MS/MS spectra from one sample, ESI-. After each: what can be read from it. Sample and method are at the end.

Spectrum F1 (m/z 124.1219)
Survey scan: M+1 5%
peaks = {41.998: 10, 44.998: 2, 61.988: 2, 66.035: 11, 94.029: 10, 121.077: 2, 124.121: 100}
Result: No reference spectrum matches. Formula: undetermined. Elutes at 502 s. Collision energy 35.

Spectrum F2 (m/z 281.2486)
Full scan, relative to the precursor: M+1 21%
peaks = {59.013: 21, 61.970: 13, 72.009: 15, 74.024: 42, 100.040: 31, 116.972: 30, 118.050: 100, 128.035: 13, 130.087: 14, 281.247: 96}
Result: Ion formula probably C18H33O2-. This scan alone may not settle the call. Some main peaks are unassigned, so the spectrum may be mixed. Elutes at 502 s. Collision energy 35.

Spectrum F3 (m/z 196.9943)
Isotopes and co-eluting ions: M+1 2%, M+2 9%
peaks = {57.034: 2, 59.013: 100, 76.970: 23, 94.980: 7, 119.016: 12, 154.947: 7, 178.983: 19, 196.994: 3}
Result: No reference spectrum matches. Tentative formulas, best first: C5H9O4S2- 0.72. The first would be C5H10O4S2 as [M-H]-. Under C5H9O4S2-: fragment formulas: 178.983 C5H7O3S2-, 154.947 C2H3O4S2-, 119.016 C4H7O2S-, 94.980 CH3O3S-, 76.970 CHO2S-, 59.013 C2H3O2-. Precursor loses H2O to 178.983. Elutes at 503 s. Collision energy 35.

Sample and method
Source: Homo sapiens
Instrument: Thermo Orbitrap Fusion Lumos Tribrid
Material: bone marrow serum
Clinical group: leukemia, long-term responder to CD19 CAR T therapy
Method: HILIC negative
Treatment: CD19 CAR T cell therapy
Time: day 28 after CAR T infusion
Sample metadata: outcome: Long-term responders
Project: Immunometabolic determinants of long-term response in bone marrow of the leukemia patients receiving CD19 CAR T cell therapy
